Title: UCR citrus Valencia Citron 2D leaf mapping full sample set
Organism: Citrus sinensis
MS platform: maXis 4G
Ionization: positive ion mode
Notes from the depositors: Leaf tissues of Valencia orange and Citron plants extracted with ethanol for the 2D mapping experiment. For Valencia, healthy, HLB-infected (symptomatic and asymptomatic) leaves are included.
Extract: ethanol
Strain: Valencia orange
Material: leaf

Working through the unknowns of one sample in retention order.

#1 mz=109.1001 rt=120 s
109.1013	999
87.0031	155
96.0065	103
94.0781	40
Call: Ion formula C8H13+; adduct and structure open. This scan alone may not settle the call.

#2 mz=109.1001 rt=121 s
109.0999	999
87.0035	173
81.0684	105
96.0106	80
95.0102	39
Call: Ion formula C8H13+; adduct and structure open. This scan alone may not settle the call.

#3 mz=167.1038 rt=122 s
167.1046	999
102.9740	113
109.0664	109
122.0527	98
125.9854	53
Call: Ion formula C8H16NaO2+; adduct and structure open. This ion alone may not settle the call.
